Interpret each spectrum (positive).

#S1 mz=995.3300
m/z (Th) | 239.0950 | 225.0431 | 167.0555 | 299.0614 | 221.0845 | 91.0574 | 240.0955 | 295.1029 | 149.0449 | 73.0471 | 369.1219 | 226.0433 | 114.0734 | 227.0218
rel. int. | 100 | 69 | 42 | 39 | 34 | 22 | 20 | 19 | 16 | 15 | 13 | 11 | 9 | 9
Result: Reads as siloxane background ion. Retention time: 698 s.

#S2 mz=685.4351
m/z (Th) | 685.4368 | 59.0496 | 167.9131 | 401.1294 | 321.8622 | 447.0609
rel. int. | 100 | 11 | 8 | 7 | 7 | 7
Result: Composition C42H63NaO4P+; not identified further. Another ion of the same compound would help confirm this. Retention time: 636 s.

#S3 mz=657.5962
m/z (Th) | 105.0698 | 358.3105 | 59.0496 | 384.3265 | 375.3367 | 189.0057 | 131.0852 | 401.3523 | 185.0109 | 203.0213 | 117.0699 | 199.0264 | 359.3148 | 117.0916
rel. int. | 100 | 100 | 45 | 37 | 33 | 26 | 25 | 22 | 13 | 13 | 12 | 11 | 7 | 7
ion | C8H9+ | C24H40NO+ | C3H7O+ | C26H42NO+ | C24H43N2O+ | - | C10H11+ | C26H45N2O+ | - | - | C9H9+ | - | - | C6H13O2+
Result: Tentative composition C42H77N2O3+. Retention time: 582 s.

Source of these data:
Organism: Mus musculus
Instrument: Q Exactive
Study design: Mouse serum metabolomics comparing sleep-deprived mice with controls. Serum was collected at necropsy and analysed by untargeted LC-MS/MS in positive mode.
Treatment: control (no sleep deprivation)
Strain: C57BL/6N
Material: serum
Method: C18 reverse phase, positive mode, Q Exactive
Health: healthy
Extract: methanol-water (4:1)
Dataset: ONR Primary - plasma
Tags: sleep, GNPS, plasma, metabolomics
